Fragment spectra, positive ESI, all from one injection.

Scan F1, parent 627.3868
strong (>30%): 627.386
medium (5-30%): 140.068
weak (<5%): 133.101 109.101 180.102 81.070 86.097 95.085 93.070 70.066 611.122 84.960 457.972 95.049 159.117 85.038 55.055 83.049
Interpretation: Small ions: 159.117 C12H15+, 133.101 C10H13+, 109.101 C8H13+, 95.085 C7H11+, 95.049 C6H7O+, 93.070 C7H9+, 86.097 C5H12N+, 83.049 C5H7O+, 81.070 C6H9+, 70.066 C4H8N+, 55.055 C4H7+. Possible markers: 86.097 (leucine or isoleucine immonium), 70.066 (proline immonium). Eluted at 4.6 min.

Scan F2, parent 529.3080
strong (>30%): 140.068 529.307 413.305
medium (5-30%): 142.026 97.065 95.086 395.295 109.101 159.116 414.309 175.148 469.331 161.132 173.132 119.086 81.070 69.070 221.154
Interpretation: Small ions: 173.132 C13H17+, 161.132 C12H17+, 159.116 C12H15+, 119.086 C9H11+, 109.101 C8H13+, 95.086 C7H11+, 81.070 C6H9+, 69.070 C5H9+. Eluted at 4.8 min.

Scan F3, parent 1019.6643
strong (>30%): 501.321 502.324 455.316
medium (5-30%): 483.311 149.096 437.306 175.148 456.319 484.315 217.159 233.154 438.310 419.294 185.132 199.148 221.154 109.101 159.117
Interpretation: Small ions: 159.117 C12H15+, 149.096 C10H13O+, 109.101 C8H13+. Eluted at 4.7 min.

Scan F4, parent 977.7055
strong (>30%): 453.336 [C30H45O3+] 435.325 [C30H43O2+] 201.164 [C15H21+] 189.164 [C14H21+] 187.148 [C14H19+] 95.086 [C7H11+] 207.174 [C14H23O+] 233.154 [C15H21O2+] 109.101 [C8H13+] 175.148 [C13H19+] 173.133 [C13H17+] 471.347 [C30H47O4+] 247.169 [C16H23O2+] 161.133 [C12H17+] 149.133 [C11H17+] 159.117 [C12H15+] 177.164 [C13H21+] 119.085 [C9H11+]
Interpretation: Tentative composition C60H97O10+. Likely class: Prenol lipids. Confidence 0.70. Eluted at 4.5 min.

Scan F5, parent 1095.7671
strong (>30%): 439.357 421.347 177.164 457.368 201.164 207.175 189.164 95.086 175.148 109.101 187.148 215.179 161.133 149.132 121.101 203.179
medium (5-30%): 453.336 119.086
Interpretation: Small ions: 161.133 C12H17+, 149.132 C11H17+, 121.101 C9H13+, 119.086 C9H11+, 109.101 C8H13+, 95.086 C7H11+. Eluted at 4.5 min.

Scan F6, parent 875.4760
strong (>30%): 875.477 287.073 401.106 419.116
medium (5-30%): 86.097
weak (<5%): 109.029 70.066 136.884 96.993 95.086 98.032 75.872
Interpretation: Small ions: 109.029 C6H5O2+, 86.097 C5H12N+, 70.066 C4H8N+. Eluted at 4.8 min.

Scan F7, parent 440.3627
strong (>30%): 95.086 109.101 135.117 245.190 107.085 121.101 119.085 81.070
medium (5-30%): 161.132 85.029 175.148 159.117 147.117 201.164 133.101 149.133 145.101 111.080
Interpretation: Small ions: 161.132 C12H17+, 159.117 C12H15+, 149.133 C11H17+, 147.117 C11H15+, 145.101 C11H13+, 135.117 C10H15+, 133.101 C10H13+, 121.101 C9H13+, 119.085 C9H11+, 109.101 C8H13+, 107.085 C8H11+, 95.086 C7H11+, 85.029 C4H5O2+, 81.070 C6H9+. Formula candidates: C28H46N3O+ (95% of fragment height). Eluted at 4.8 min.

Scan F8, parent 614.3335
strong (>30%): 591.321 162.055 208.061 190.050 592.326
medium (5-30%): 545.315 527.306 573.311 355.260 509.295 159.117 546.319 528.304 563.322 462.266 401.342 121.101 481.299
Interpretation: Small ions: 159.117 C12H15+, 121.101 C9H13+. Eluted at 4.6 min.

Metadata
Organism: Mus musculus
Mass spectrometer: Q Exactive
Study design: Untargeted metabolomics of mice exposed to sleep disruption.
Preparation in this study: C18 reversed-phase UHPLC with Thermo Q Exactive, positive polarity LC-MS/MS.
Treatment: sleep disruption (group not specified)
Method: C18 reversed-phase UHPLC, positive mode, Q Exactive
Strain: C57BL/6N
Title: ONR MouseStudy
